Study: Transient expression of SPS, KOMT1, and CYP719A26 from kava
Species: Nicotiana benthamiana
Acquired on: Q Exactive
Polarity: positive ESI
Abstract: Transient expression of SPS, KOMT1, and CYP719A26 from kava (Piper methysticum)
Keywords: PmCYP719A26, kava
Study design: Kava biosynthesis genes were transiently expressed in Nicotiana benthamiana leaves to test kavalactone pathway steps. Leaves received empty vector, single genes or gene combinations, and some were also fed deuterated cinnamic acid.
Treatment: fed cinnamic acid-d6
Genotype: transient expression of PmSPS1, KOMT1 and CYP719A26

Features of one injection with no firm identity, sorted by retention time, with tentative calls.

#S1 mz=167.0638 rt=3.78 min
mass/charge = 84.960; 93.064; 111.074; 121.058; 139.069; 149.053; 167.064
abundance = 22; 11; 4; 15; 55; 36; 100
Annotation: Mass differences fit H2O to 149.053, CO to 139.069, CH2O2 to 121.058, C2H2O3 to 93.064.

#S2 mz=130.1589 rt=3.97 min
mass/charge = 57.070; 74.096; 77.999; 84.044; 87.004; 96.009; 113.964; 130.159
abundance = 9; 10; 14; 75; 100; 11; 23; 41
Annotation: Ion formula C8H20N+; adduct and structure open. Some main peaks are unassigned, so the spectrum may be mixed.

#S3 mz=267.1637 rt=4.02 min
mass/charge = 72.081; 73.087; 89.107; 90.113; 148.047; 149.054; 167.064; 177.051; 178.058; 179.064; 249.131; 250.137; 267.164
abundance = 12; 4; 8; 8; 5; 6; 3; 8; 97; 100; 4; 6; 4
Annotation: Fragments with one fitting formula: 89.107 C4H13N2+, 72.081 C4H10N+.

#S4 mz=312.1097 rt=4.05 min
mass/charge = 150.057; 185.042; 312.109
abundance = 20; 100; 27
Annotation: Best ion formula, uncertain: C9H25NNaO5P2+.

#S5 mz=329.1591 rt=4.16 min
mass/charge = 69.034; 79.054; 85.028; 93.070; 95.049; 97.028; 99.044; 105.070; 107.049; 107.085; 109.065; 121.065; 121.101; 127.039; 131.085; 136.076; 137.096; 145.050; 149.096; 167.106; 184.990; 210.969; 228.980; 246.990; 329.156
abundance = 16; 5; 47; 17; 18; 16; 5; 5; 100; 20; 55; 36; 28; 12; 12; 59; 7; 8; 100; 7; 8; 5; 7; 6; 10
label = C4H5O+; C6H7+; C4H5O2+; C7H9+; C6H7O+; C5H5O2+; C5H7O2+; C8H9+; C7H7O+; C8H11+; C7H9O+; C8H9O+; C9H13+; C6H7O3+; C10H11+; -; C9H13O+; C6H9O4+; C10H13O+; C10H15O2+; -; -; -; -; precursor
Annotation: Likely formula C16H24O7 ([M+H]+, ion C16H25O7+). Confidence 0.76.

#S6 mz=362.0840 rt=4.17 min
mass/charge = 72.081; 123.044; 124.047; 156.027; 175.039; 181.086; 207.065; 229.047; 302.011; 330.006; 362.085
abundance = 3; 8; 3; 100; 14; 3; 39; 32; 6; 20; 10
label = -; C7H7O2+; -; C4H7NNaO4+; C10H7O3+; -; C11H11O4+; C11H10NaO4+; -; -; precursor
Annotation: Best ion formula, uncertain: C15H17NNaO8+. Confidence 0.73.

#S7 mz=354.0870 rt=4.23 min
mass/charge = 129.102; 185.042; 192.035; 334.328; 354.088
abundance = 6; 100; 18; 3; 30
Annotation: Mass differences fit C6H10O5 to 192.035. Fragments with one fitting formula: 129.102 C6H13N2O+.

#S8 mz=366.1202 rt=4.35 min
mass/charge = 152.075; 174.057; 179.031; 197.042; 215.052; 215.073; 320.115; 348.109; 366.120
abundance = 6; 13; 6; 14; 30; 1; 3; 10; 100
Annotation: Candidate ion formulas, none certain: C12H27NNaO6P2+, score 0.17. Mass differences fit H2O to 348.109, CH2O2 to 320.115.
